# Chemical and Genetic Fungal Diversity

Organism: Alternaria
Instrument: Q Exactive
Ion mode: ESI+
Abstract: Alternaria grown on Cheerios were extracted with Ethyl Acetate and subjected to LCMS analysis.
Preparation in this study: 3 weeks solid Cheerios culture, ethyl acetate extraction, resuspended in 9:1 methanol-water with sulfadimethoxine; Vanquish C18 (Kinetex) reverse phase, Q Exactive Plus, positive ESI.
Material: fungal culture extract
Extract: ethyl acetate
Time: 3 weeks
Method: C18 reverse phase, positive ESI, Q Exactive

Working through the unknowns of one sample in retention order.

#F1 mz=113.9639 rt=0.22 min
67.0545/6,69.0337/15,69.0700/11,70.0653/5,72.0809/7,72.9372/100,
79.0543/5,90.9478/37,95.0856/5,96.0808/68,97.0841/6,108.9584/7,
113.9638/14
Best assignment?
Likely iron adduct ion: FeC2H4NO+. This scan alone may not settle the call.

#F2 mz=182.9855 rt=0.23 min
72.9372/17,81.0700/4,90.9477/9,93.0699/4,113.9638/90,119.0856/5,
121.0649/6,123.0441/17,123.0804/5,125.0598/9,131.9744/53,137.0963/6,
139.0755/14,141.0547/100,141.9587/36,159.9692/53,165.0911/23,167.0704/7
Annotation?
Likely iron adduct ion: FeC5H7N2O2+.

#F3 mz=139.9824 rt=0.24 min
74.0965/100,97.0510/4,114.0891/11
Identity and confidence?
Reads as inorganic or metal-containing ion. This scan alone may not settle the call.

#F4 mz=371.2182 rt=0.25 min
55.0546/28 <C4H7+>,69.0700/23 <C5H9+>,97.0285/29 <C5H5O2+>,97.1013/100 <C7H13+>,101.0599/32 <C5H9O2+>,111.0443/24 <C6H7O2+>,
118.0863/23 <C5H12NO2+>,123.0806/33 <C8H11O+>,123.1169/21 <C9H15+>,129.0547/48 <C6H9O3+>,136.0619/39,140.0694/21,
141.0659/34 <C6H9N2O2+>,141.0910/23 <C8H13O2+>,142.0864/23 <C7H12NO2+>,143.0942/21,147.0653/57 <C6H11O4+>,165.1275/28 <C11H17O+>,
184.0641/28 <C11H8N2O+•>,209.0334/54,213.0447/37,223.0663/23,251.0431/64,273.0219/24,
282.1700/21 <C15H24NO4+ loss of C3H7NO2>,300.1806/24 <C15H26NO5+ loss of C3H5NO>,335.1969/25 <C18H27N2O4+ loss of 2 H2O>,371.2145/27 <precursor>
Annotation?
Tentative composition C18H31N2O6+. This ion alone may not settle the call.

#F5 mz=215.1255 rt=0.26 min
69.0336/5,104.1071/5,116.0707/5,116.1071/7,139.0728/100,151.0728/85,
153.0883/6,171.0990/4,172.0968/8,183.0991/15 <C6H11N6O+ loss of CH4O>,194.0714/9,215.1252/40 <precursor>
Which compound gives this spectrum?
[M+H]+ of C7H14N6O2; best candidate, uncertain: 2-N,4-N-bis(methoxymethyl)-1,3,5-triazine-2,4,6-triamine, COCNc1nc(N)nc(NCOC)n1. Class: Triazines.
Candidates for C7H14N6O2 [M+H]+, with the chance of each: 2-N,4-N-bis(methoxymethyl)-1,3,5-triazine-2,4,6-triamine, COCNc1nc(N)nc(NCOC)n1: 66% | 2-N,2-N-bis(methoxymethyl)-1,3,5-triazine-2,4,6-triamine, COCN(COC)c1nc(N)nc(N)n1: 10% | something else: 24%

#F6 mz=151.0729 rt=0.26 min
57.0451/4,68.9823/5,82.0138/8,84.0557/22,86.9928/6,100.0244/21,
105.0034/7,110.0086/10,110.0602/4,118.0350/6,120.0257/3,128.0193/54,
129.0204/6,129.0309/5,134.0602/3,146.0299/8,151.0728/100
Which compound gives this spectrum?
By mass alone: 110.0602 C6H8NO+, 84.0557 C3H6N3+, 57.0451 C2H5N2+.

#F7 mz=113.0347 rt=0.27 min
67.0544/2,69.0337/7,69.0449/1 <C3H5N2+ loss of CO2>,70.0289/24 <C3H4NO+ loss of HNCO>,70.0653/1,71.0493/1,
71.9403/1,72.9372/1,82.0110/2,90.0235/1,91.0012/1,95.0241/5 <C4H3N2O+ loss of H2O>,
95.0492/2,96.0081/14 <C4H2NO2+ loss of NH3>,96.0808/1,113.0346/100 <precursor>
Annotation?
Likely Uracil, O=c1cc[nH]c(=O)[nH]1 (C4H4N2O2, [M+H]+). Class: Diazines.
Candidates for C4H4N2O2 [M+H]+, with the chance of each: Uracil, O=c1cc[nH]c(=O)[nH]1: 78% | something else: 22%

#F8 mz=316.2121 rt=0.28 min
84.0809/3 <C5H10N+>,85.0648/4 <C5H9O+>,102.0915/21 <C5H12NO+>,104.1071/4 <C5H14NO+>,113.0346/4,115.0389/4 <C5H7O3+>,
116.1071/3 <C6H14NO+>,118.0863/3 <C5H12NO2+ loss of C11H18O3>,123.1169/8 <C9H15+ loss of C7H15NO5>,159.0653/13 <C7H11O4+ loss of C9H19NO>,176.0919/18 <C7H14NO4+ loss of C9H16O>,194.0713/12,
216.1232/66 <C10H18NO4+ loss of C6H12O>,217.1266/4,316.2119/100 <precursor>
Which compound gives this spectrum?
[M+H]+ of C16H29NO5; best candidate, uncertain: COC(=O)CCC(=O)OCCN1C(C)(C)CC(O)CC1(C)C.
Candidates for C16H29NO5 [M+H]+, with the chance of each: COC(=O)CCC(=O)OCCN1C(C)(C)CC(O)CC1(C)C: 63% | C=C(CC(=O)OC)OOCCN1C(C)(C)CC(O)CC1(C)C: 6% | COC(=O)CCC(=O)OCCN1C(C)(C)CCC(O)C1(C)C: 3% | something else: 28%

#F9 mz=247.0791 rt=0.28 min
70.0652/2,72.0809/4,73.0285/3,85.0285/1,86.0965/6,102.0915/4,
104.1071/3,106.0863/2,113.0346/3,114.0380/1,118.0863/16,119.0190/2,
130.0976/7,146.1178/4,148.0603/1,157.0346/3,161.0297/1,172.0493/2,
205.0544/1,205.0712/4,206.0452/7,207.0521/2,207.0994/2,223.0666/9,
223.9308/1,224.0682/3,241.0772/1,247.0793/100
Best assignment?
By mass alone: 113.0346 C4H5N2O2+, 85.0285 C4H5O2+, 73.0285 C3H5O2+, 72.0809 C4H10N+, 70.0652 C4H8N+.

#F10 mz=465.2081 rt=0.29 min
85.0285/6 <C4H5O2+>,98.0602/43 <C5H8NO+>,99.0442/10 <C5H7O2+>,116.0707/18 <C5H10NO2+>,176.0707/5 <C10H10NO2+>,188.0919/6 <C8H14NO4+>,
218.0814/9 <C12H12NO3+>,235.1079/25 <C12H15N2O3+>,238.1075/5 <C12H16NO4+>,250.1076/11 <C13H16NO4+>,285.1450/6 <C13H21N2O5+ loss of C6H12O6>,303.1553/100 <C13H23N2O6+ loss of C6H10O5>,
304.1584/7,465.2081/66 <precursor>
Annotation?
[M+H]+ of C19H32N2O11; a weak lead is COC1=C(NC(CCC(N)=O)COC2OC(CO)C(O)C(O)C2O)CC(O)(CO)CC1=O or something close to it.
Candidates for C19H32N2O11 [M+H]+, with the chance of each: COC1=C(NC(CCC(N)=O)COC2OC(CO)C(O)C(O)C2O)CC(O)(CO)CC1=O: 26% | COC1=C(NC(CCC(N)=O)COC2C(CO)OC(O)C(O)C2O)CC(O)(CO)CC1=O: 13% | something else: 61%

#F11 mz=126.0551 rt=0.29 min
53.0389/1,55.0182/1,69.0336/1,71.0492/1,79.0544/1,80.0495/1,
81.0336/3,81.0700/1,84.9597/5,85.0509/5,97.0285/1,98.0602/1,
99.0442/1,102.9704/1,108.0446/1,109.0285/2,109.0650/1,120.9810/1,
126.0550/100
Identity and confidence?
C6H8NO2+; most likely C6H7NO2 as [M+H]+. No structure assigned.

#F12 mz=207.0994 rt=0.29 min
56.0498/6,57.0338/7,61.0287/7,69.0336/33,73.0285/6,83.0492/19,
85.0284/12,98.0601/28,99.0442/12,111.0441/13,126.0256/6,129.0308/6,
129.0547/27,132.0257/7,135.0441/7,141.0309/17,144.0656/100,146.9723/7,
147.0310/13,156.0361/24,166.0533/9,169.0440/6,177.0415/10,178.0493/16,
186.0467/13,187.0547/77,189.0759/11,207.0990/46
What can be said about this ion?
Tentative composition C10H16NaO3+. This ion alone may not settle the call. Much of the strong signal is not assigned to this ion.

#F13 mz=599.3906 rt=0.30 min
81.0701/7 <C6H9+>,84.0808/29 <C5H10N+>,102.0915/50 <C5H12NO+>,104.1069/5 <C5H14NO+>,115.0389/5 <C5H7O3+>,123.1169/26 <C9H15+>,
128.1072/4 <C7H14NO+>,159.0656/11 <C7H11O4+>,166.1593/11 <C11H20N+>,184.0642/7,184.1699/64 <C11H22NO+>,185.1730/4,
202.1075/15 <C9H16NO4+>,216.1233/85 <C10H18NO4+>,217.1264/5,227.1396/4 <C11H19N2O3+>,239.0442/3,242.1388/4 <C12H20NO4+>,
285.1820/9 <C14H25N2O4+>,298.2014/41 <C16H28NO4+>,302.1965/7 <C15H28NO5+>,319.0107/6,385.2698/12 <C20H37N2O5+>,418.1391/11,
499.3042/10,599.3905/100 <precursor>
What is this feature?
Tentative composition C31H55N2O9+.

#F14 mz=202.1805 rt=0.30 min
62.0603/11 <C2H8NO+ loss of C9H16O>,85.0648/1 <C5H9O+ loss of C6H15NO>,102.0914/31 <C5H12NO+ loss of C6H12O>,123.1169/1 <C9H15+ loss of C2H9NO2>,129.0310/2,139.0728/3,
146.1177/1 <C7H16NO2+ loss of C4H8>,156.0362/1,161.0295/2,165.0912/2,171.0415/2,193.0547/2,
202.1803/100 <precursor>
What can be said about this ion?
[M+H]+ of C11H23NO2; a weak lead is 4-Hydroxy-1-(2-hydroxyethyl)-2,2,6,6-tetramethylpiperidine, CC1(C)CC(O)CC(C)(C)N1CCO or something close to it. This scan alone may not settle the call.
Candidates for C11H23NO2 [M+H]+, with the chance of each: 4-Hydroxy-1-(2-hydroxyethyl)-2,2,6,6-tetramethylpiperidine, CC1(C)CC(O)CC(C)(C)N1CCO: 46% | something else: 54%

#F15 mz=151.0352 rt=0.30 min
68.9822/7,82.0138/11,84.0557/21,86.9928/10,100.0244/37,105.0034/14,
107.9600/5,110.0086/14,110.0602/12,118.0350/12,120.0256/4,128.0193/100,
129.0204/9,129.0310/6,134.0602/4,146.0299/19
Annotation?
Likely magnesium adduct ion: MgC5H7N2O2+. This scan alone may not settle the call.

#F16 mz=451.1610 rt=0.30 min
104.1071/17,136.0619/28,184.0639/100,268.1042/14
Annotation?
By mass alone: 136.0619 C5H6N5+, 104.1071 C5H14NO+.

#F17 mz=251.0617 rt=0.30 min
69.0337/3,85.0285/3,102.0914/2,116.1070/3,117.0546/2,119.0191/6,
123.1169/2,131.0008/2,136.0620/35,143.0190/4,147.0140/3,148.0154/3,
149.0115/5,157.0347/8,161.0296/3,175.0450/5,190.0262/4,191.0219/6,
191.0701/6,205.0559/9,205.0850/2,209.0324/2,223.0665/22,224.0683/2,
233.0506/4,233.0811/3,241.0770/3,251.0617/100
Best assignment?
Losses from the precursor: H2O to 233.0506, CO to 223.0665, CH2O2 to 205.0559, C5H8O4 to 119.0191.

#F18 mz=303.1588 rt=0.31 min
69.0336/3 <C4H5O+>,71.0493/3 <C4H7O+>,73.0285/3 <C3H5O2+>,85.0284/4 <C4H5O2+>,93.0700/3 <C7H9+>,95.0492/4 <C6H7O+>,
98.0602/8,99.0441/5 <C5H7O2+>,102.0915/7,113.0598/26 <C6H9O2+ loss of C12H14O2>,116.0707/6,133.1013/3 <C10H13+ loss of C8H10O4>,
138.0187/3,139.0732/3,155.0339/3 <C7H7O4+ loss of C11H16>,163.1118/8 <C11H15O+ loss of C7H8O3>,181.0497/16 <C9H9O4+ loss of C9H14>,198.9853/6,
204.0560/3,213.0010/5,223.0660/3,248.1045/22 <C14H16O4+•>,256.1029/5,257.1062/4,
279.1191/6,280.1249/5,285.0221/3,303.1586/100 <precursor>
Identity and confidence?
C18H23O4+; most likely C18H22O4 as [M+H]+. No structure assigned. This scan alone may not settle the call.
Candidates for C18H22O4 [M+H]+, with the chance of each: prosolanapyrone III, CC=CC=CCCCCC=Cc1cc(OC)c(C=O)c(=O)o1: 18% | Solanapyrone A, COc1cc(C2C(C)C=CC3CCCCC32)oc(=O)c1C=O: 17% | C=C1CCC(=C(C)C)CC1CC1=C(O)C(=O)C(OC)=CC1=O: 3% | something else: 62%

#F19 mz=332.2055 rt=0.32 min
69.0336/6 <C4H5O+>,85.0285/4 <C4H5O2+>,113.0347/6,118.0864/100,135.1174/4 <C10H15+ loss of C6H15NO6>,139.0729/9,
182.0470/8,192.0467/6,212.0442/5,213.0522/6,221.0499/6,222.0573/17,
230.9353/4,232.9996/10,235.0777/5,242.0556/5,243.0627/6,304.1907/5,
314.1756/4,319.1541/20
Best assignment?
Tentative composition C16H30NO6+. This scan alone may not settle the call.
